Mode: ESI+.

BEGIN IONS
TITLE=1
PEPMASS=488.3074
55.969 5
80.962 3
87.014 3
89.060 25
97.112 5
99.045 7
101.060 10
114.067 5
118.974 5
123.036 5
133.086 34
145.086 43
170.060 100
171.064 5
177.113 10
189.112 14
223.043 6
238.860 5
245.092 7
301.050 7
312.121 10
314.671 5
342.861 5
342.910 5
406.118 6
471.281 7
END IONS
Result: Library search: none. Formula: undetermined. Fragments with one fitting formula: 145.086 C7H13O3+, 133.086 C6H13O3+, 101.060 C5H9O2+, 99.045 C5H7O2+, 89.060 C4H9O2+. Often a marker: 133.086 (polyethylene glycol unit), 89.060 (polyethylene glycol unit); isomers are possible. CE 25.

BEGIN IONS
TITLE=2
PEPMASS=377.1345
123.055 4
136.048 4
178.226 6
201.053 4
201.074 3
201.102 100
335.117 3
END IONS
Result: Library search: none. Candidate ion formulas, none certain: C18H21N2O7+ 0.62. If right, neutral C18H20N2O7, [M+H]+. Losses from the precursor: C6H8O6 to 201.102. CE 25.

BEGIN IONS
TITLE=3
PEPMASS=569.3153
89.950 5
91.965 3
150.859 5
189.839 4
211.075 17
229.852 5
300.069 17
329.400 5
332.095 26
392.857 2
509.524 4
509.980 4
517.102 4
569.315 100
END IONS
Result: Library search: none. Candidate ion formulas, none certain: C24H50NaO13+ 0.18. CE 20.

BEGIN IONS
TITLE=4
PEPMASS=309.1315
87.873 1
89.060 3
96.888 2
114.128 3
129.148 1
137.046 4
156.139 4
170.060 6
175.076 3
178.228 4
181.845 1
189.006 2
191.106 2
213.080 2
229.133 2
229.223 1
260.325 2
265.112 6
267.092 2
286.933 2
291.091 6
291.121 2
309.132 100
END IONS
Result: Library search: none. Formula: undetermined. Losses from the precursor: H2O to 291.121. Fragments with one fitting formula: 156.139 C9H18NO+, 137.046 C5H5N4O+, 114.128 C7H16N+, 89.060 C4H9O2+. Often a marker: 89.060 (polyethylene glycol unit); isomers are possible. CE 25.

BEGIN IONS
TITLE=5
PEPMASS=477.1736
89.060 4
133.086 3
301.141 100 C16H22NaO4+
END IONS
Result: Likely formula C22H30O10 ([M+Na]+, ion C22H30NaO10+). Estimated probability 0.87. CE 25.

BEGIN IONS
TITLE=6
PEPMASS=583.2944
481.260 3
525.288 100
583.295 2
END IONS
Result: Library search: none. Formula: undetermined. CE 60.

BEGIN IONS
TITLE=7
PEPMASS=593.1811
134.998 2
160.156 3
178.032 100 C3H9NNaO6+
178.226 6
301.153 4
303.170 4 C17H23N2O3+
355.071 8
381.163 3
403.449 3
417.145 17
463.515 3
465.716 3
472.106 4
502.018 4
510.436 3
528.675 3
532.127 56
593.179 27 precursor
END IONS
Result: Tentative composition C22H30N6NaO12+. This ion alone may not settle the call. Estimated probability 0.75. CE 20.

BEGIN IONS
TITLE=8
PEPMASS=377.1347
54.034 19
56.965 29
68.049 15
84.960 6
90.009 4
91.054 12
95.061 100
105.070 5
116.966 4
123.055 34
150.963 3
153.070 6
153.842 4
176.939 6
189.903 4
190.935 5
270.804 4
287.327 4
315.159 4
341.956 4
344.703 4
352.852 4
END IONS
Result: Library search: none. Candidate ion formulas, none certain: C18H21N2O7+ 0.58. If right, neutral C18H20N2O7, [M+H]+. Assuming C18H21N2O7+: fragments: 153.070 C12H9+, 123.055 C6H7N2O+, 105.070 C8H9+, 95.061 C5H7N2+, 91.054 C7H7+, 68.049 C4H6N+, 54.034 C3H4N+. CE 80.

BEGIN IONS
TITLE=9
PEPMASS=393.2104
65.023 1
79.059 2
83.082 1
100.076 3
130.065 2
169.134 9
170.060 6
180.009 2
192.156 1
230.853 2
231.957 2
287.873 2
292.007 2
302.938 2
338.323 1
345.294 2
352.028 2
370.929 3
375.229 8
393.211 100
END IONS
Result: Tentative composition C16H34NaO9+. This ion alone may not settle the call. CE 25.

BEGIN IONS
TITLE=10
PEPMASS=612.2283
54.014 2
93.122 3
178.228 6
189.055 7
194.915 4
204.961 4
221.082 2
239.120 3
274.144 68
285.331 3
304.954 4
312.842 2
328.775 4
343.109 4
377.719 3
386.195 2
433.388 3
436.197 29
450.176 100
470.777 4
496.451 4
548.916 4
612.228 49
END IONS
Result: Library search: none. Formula: undetermined. Losses from the precursor: C6H10O5 to 450.176, C6H8O6 to 436.197. CE 20.

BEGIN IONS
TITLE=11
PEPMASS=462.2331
55.054 6 C4H7+
57.034 9 C3H5O+
69.034 10 C4H5O+
73.028 2
84.081 5 C5H10N+
84.960 2
85.029 100 C4H5O2+
144.102 3
END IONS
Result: Tentative composition C21H36NO10+. Estimated probability 0.77. CE 80.

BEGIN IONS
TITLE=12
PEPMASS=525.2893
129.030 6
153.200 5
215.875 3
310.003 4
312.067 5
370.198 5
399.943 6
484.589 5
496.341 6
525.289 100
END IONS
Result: Tentative composition C24H45O12+. This ion alone may not settle the call. CE 20.

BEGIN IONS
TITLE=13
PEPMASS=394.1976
55.054 4
56.965 14
58.995 3
67.054 5 C5H7+
69.070 27 C5H9+
74.024 17 C2H4NO2+
79.054 6 C6H7+
81.070 5 C6H9+
84.960 7
86.096 55 C5H12N+
91.054 10 C7H7+
93.058 4
94.065 6 C6H8N+
95.086 7 C7H11+
103.054 9 C8H7+
105.070 7 C8H9+
106.065 25 C7H8N+
115.054 4 C9H7+
120.081 25 C8H10N+
134.097 100 C9H12N+
158.012 4
159.831 4
279.741 4
291.847 4
329.023 4
378.671 4
END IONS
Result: Likely formula C19H27N3O6 ([M+H]+, ion C19H28N3O6+). Estimated probability 0.78. CE 80.

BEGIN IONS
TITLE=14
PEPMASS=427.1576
178.226 4
207.031 5
233.115 3
233.152 2
251.022 4
251.125 100 C12H20NaO4+
251.162 4 C13H24NaO3+
269.032 3
427.157 8 precursor
END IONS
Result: Likely formula C18H28O10 ([M+Na]+, ion C18H28NaO10+). A better scan would help confirm this. Estimated probability 0.84. CE 25.

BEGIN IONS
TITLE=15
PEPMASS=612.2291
67.947 3
71.031 3
71.962 3
73.068 2
84.991 2
86.073 3
107.078 5
123.101 2
164.165 4
189.055 6 C11H9O3+
219.808 4
233.145 5
245.210 4
274.144 61 C16H20NO3+
277.086 4 C18H13O3+
349.268 4
357.068 5
400.172 4
436.196 36 C19H32O11+•
450.176 100 C22H28NO9+
458.172 4
514.283 5
537.989 4
583.443 5
594.777 4
612.227 57 precursor
END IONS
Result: Likely formula C28H37NO14 ([M+H]+, ion C28H38NO14+). Estimated probability 0.73. CE 20.

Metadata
Organism listed for the study: Homo sapiens
Project: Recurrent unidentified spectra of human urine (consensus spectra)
